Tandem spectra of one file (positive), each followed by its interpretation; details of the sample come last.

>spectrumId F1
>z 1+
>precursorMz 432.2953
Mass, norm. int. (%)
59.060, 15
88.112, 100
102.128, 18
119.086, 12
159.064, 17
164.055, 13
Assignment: Ion formula probably C22H42NO7+. The spectrum may be mixed. Eluted at 17.5 min. Energy setting: 30.
Structure candidates for C22H38O7 [M+NH4]+, most likely first: Ascorbyl palmitate, CCCCCCCCCCCCCCCC(=O)OCC(O)C1OC(=O)C(O)=C1O (14%) | not listed (86%)
Annotated peaks: 88.112 C5H14N+ | 102.128 C6H16N+ | 119.086 C9H11+ | 159.064 C7H11O4+ | 164.055 C5H10NO5+

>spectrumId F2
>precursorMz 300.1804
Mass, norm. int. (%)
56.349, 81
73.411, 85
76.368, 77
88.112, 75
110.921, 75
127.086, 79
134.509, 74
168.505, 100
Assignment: Ion formula probably C15H26NO5+. This ion alone may not settle the call. Some main peaks are unassigned, so the spectrum may be mixed. Eluted at 17.5 min. Energy setting: 30.

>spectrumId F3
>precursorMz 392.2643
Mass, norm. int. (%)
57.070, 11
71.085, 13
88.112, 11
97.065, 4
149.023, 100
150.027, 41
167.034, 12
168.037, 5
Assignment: Ion formula probably C19H38NO7+. This ion alone may not settle the call. The spectrum may be mixed. Eluted at 17.5 min. Energy setting: 30.
Annotated peaks: 57.070 C4H9+ | 71.085 C5H11+ | 88.112 C5H14N+ | 97.065 C6H9O+ | 149.023 C8H5O3+ | 167.034 C8H7O4+

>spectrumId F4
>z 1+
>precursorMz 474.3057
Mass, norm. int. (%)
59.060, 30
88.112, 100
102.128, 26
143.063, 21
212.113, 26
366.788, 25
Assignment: Fragments with one fitting formula: 102.128 C6H16N+, 88.112 C5H14N+, 59.060 C2H7N2+. No confident formula. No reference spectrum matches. The spectrum may be mixed. Eluted at 17.5 min. Energy setting: 30.

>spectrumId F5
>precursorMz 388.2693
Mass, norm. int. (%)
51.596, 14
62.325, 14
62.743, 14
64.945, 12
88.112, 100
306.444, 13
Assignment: Ion formula probably C20H38NO6+. This ion alone may not settle the call. Eluted at 17.5 min. Energy setting: 30.
Annotated peaks: 88.112 C5H14N+

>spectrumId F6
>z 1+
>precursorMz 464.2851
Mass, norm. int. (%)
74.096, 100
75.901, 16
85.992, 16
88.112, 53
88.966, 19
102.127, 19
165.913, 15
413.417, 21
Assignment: Ion formula probably C22H42NO9+. This ion alone may not settle the call. The spectrum may be mixed. Eluted at 17.5 min. Energy setting: 30.
Annotated peaks: 74.096 C4H12N+ | 88.112 C5H14N+ | 102.127 C6H16N+

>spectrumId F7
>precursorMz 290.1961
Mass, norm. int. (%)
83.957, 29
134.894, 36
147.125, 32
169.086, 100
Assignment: Ion formula probably C14H28NO5+. A better scan would help confirm this. Some main peaks are unassigned, so the spectrum may be mixed. The spectrum may be mixed. Eluted at 17.5 min. Energy setting: 30.

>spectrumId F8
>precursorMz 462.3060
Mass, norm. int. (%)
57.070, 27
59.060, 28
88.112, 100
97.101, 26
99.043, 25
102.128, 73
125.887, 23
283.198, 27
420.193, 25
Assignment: Fragments with one fitting formula: 102.128 C6H16N+, 97.101 C7H13+, 88.112 C5H14N+, 59.060 C2H7N2+, 57.070 C4H9+. No confident formula. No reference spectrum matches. The spectrum may be mixed. Eluted at 17.5 min. Energy setting: 30.

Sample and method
Organism: Caenorhabditis elegans
Mass spectrometer: Thermo Orbitrap ID-X Tribrid
Sample metadata: method: positive mode lipidomics, C18; material: whole worms (day 1 adults); medium: NGM plates with OP50, 51 mM NaCl; time: day 1 adult; genotype: osm-8(dr170) mutant; chromatography: Reversed phase; Thermo Accucore Vanquish C18+ UHPLC (100 x 2.1mm, 1.5um)
Data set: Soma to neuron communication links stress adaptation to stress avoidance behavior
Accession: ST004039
